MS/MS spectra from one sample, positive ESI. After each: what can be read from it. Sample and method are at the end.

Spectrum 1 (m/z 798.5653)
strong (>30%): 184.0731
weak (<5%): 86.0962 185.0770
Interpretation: Lipid PC 36:4;O (C44H80NO9P, [M+H]+); chains and positions are not fixed. The spectrum may be mixed. Observed at 312 s. Energy setting: 30.
Fragment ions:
  m/z 184.0731 C5H15NO4P+

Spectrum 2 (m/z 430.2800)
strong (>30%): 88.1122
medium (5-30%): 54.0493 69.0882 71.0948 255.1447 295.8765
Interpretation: By mass alone: 88.1122 C5H14N+. The spectrum may be mixed. Observed at 261 s. Energy setting: 30.

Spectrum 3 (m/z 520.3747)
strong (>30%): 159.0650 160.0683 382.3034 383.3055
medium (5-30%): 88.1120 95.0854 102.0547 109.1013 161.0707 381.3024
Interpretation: By mass alone: 159.0650 C7H11O4+, 109.1013 C8H13+, 102.0547 C4H8NO2+, 95.0854 C7H11+, 88.1120 C5H14N+. Observed at 245 s. Energy setting: 30.

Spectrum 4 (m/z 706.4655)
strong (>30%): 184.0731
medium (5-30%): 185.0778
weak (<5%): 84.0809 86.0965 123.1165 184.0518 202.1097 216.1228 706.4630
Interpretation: The ion is C36H69NO10P+. Likely class: Glycerophospholipids. Observed at 233 s. Energy setting: 30.
Fragment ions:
  m/z 706.4630 C36H69NO10P+ (precursor)
  m/z 184.0731 C5H15NO4P+

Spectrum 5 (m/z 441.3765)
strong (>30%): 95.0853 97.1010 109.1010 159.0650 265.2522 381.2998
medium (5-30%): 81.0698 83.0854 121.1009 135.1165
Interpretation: Tentative composition C26H50NO4+. What was isolated is the M+1 isotope of that ion. The spectrum may be mixed. Observed at 224 s. Energy setting: 30.

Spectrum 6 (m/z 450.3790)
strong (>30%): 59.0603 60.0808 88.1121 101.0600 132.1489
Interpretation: Tentative composition C24H52NO6+. This scan alone may not settle the call. The spectrum may be mixed. Observed at 300 s. Energy setting: 30.
Fragment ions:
  m/z 101.0600 C5H9O2+

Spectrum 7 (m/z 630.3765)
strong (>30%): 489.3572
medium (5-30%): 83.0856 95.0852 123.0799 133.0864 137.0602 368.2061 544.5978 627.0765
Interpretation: Tentative composition C32H57NO9P+. This ion alone may not settle the call. Observed at 229 s. Energy setting: 30.
Fragment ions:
  m/z 489.3572 C30H49O5+
  m/z 368.2061 C19H30NO6+
  m/z 137.0602 C8H9O2+
  m/z 123.0799 C8H11O+
  m/z 95.0852 C7H11+
  m/z 83.0856 C6H11+

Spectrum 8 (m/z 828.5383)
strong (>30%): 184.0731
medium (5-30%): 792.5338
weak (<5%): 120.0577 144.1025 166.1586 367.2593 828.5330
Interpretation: Ion C44H79NO11P+, likely [M+H]+ of C44H78NO11P; structure open. Likely class: Glycerophospholipids. Observed at 271 s. Energy setting: 30.
Fragment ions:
  m/z 828.5330 C44H79NO11P+ (precursor)
  m/z 184.0731 C5H15NO4P+
Structure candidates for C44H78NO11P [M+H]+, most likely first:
  CCCCCC=CCC1C(=CC2OC2CCCC(=O)OC(COC(=O)CCCCCCCCCCCCCCC)COP(=O)([O-])OCC[N+](C)(C)C)C(=O)CC1O: 41%
  CCCCCCC=CCCCCCCCC(=O)OCC(COP(=O)([O-])OCC[N+](C)(C)C)OC(=O)CCCC=CCC1C(=O)CC(O)C1C=CC(O)CCCCC: 3%
  none of these: 56%

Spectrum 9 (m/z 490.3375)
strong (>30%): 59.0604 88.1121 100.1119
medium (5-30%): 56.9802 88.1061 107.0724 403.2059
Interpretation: By mass alone: 100.1119 C6H14N+, 88.1121 C5H14N+, 59.0604 C2H7N2+. The spectrum may be mixed. Observed at 308 s. Energy setting: 30.

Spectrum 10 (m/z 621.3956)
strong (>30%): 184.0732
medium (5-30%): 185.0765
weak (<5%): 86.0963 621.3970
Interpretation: The ion is C31H59NO9P+. Likely class: Glycerophospholipids. What was isolated is the M+1 isotope of that ion. Observed at 227 s. Energy setting: 30.

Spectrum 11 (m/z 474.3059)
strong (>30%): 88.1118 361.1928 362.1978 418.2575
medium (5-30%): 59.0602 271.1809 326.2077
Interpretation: By mass alone: 88.1118 C5H14N+, 59.0602 C2H7N2+. The spectrum may be mixed. Observed at 346 s. Energy setting: 30.

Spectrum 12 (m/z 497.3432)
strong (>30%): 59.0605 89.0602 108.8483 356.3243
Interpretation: The ion is C24H51NO7P+. What was isolated is the M+1 isotope of that ion. Observed at 277 s. Energy setting: 30.

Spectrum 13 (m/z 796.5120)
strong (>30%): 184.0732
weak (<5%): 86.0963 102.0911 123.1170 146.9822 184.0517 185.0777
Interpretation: Probably PS 37:5, C43H74NO10P, as [M+H]+. The spectrum may be mixed. Observed at 349 s. Energy setting: 30.
Fragment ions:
  m/z 184.0732 C5H15NO4P+

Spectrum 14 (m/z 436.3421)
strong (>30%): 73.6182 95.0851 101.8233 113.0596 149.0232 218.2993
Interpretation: The ion is C26H46NO4+. Likely class: Benzene and substituted derivatives. The spectrum may be mixed. Observed at 270 s. Energy setting: 30.
Fragment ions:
  m/z 149.0232 C8H5O3+
  m/z 113.0596 C6H9O2+
  m/z 95.0851 C7H11+

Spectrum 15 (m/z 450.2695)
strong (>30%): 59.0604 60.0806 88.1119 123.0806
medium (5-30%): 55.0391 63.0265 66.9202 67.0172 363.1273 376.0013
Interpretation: By mass alone: 123.0806 C8H11O+, 88.1119 C5H14N+, 60.0806 C3H10N+, 59.0604 C2H7N2+. The spectrum may be mixed. Observed at 342 s. Energy setting: 30.

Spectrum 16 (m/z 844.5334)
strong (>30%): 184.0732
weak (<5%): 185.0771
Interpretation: Tentative composition C44H79NO12P+. This ion alone may not settle the call. Observed at 247 s. Energy setting: 30.
Fragment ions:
  m/z 184.0732 C5H15NO4P+

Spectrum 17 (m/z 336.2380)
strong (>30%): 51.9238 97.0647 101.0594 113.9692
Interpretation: Tentative composition C16H34NO6+. The spectrum may be mixed. Observed at 314 s. Energy setting: 30.
Fragment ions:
  m/z 101.0594 C5H9O2+
  m/z 97.0647 C6H9O+

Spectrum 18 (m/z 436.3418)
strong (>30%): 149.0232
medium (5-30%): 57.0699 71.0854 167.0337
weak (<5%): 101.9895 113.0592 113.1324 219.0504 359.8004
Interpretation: Ion C26H46NO4+, likely [M+NH4]+ of C26H42O4; structure open. Likely class: Benzene and substituted derivatives. Observed at 313 s. Energy setting: 30.
Fragment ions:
  m/z 167.0337 C8H7O4+
  m/z 149.0232 C8H5O3+
  m/z 71.0854 C5H11+
  m/z 57.0699 C4H9+
Structure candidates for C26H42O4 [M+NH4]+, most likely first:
  Dinonyl phthalate, CCCCCCCCCOC(=O)c1ccccc1C(=O)OCCCCCCCCC: 11%
  Octyl decyl phthalate, CCCCCCCCCCOC(=O)c1ccccc1C(=O)OCCCCCCCC: 5%
  1-O-heptyl 2-O-undecyl benzene-1,2-dicarboxylate, CCCCCCCCCCCOC(=O)c1ccccc1C(=O)OCCCCCCC: 4%
  bis(2-ethylheptyl) benzene-1,2-dicarboxylate, CCCCCC(CC)COC(=O)c1ccccc1C(=O)OCC(CC)CCCCC: 3%
  none of these: 77%

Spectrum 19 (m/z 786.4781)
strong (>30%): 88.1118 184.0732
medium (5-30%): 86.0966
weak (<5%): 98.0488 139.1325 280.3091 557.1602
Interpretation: By mass alone: 88.1118 C5H14N+, 86.0966 C5H12N+. Observed at 314 s. Energy setting: 30.

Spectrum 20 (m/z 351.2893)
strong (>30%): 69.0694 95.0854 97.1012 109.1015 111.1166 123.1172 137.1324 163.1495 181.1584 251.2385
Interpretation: The ion is C22H39O3+. Observed at 222 s. Energy setting: 30.
Fragment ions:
  m/z 181.1584 C12H21O+
  m/z 137.1324 C10H17+
  m/z 123.1172 C9H15+
  m/z 111.1166 C8H15+
  m/z 109.1015 C8H13+
  m/z 97.1012 C7H13+
  m/z 95.0854 C7H11+
  m/z 69.0694 C5H9+

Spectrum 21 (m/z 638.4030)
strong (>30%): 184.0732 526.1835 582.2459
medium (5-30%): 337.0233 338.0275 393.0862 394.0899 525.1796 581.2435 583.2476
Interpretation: Tentative composition C31H61NO10P+. Much of the strong signal is not assigned to this ion. The spectrum may be mixed. Observed at 227 s. Energy setting: 30.

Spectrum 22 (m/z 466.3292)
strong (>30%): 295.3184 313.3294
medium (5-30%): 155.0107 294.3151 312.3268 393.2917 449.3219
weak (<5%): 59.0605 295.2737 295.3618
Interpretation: The ion is C23H49NO6P+. This scan alone may not settle the call. Observed at 269 s. Energy setting: 30.

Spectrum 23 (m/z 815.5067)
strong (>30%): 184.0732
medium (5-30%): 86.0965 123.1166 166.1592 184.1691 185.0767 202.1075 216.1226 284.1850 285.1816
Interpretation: By mass alone: 166.1592 C11H20N+, 123.1166 C9H15+, 86.0965 C5H12N+. The spectrum may be mixed. Observed at 288 s. Energy setting: 30.

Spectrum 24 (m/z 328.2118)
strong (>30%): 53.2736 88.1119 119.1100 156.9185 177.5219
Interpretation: Tentative composition C17H30NO5+. This ion alone may not settle the call. Much of the strong signal is not assigned to this ion. The spectrum may be mixed. Observed at 337 s. Energy setting: 30.

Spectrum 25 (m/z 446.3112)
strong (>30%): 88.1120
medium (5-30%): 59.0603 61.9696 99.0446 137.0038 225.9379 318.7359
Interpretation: By mass alone: 88.1120 C5H14N+, 59.0603 C2H7N2+. The spectrum may be mixed. Observed at 266 s. Energy setting: 30.

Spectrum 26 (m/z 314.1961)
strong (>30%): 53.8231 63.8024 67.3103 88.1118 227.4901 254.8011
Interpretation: Tentative composition C16H28NO5+. This ion alone may not settle the call. Much of the strong signal is not assigned to this ion. The spectrum may be mixed. Observed at 308 s. Energy setting: 30.

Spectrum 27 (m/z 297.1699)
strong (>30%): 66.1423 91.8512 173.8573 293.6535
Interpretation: The ion is C16H25O5+. This ion alone may not settle the call. Much of the strong signal is not assigned to this ion. The spectrum may be mixed. Observed at 326 s. Energy setting: 30.

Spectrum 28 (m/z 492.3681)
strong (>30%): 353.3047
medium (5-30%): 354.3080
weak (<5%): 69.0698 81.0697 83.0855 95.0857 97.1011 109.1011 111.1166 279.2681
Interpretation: Tentative composition C29H50NO5+. The spectrum may be mixed. Observed at 221 s. Energy setting: 30.
Fragment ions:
  m/z 353.3047 C22H41O3+
  m/z 83.0855 C6H11+

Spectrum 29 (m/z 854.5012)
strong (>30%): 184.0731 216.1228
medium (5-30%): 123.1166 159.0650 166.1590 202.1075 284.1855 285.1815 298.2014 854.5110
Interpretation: By mass alone: 166.1590 C11H20N+, 159.0650 C7H11O4+, 123.1166 C9H15+. The spectrum may be mixed. Observed at 236 s. Energy setting: 30.

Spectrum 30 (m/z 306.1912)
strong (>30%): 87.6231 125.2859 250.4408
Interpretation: Tentative composition C14H28NO6+. This scan alone may not settle the call. Much of the strong signal is not assigned to this ion. Observed at 316 s. Energy setting: 30.

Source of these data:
Sample origin: Caenorhabditis elegans
Instrument: Thermo Orbitrap ID-X Tribrid
Study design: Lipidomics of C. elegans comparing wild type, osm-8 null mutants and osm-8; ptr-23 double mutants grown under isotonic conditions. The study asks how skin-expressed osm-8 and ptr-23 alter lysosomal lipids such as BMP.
Sample: method: positive mode lipidomics, C18; time: day 1 adult; medium: NGM plates with OP50, 51 mM NaCl; genotype: osm-8(dr170) mutant; material: whole worms (day 1 adults)
Data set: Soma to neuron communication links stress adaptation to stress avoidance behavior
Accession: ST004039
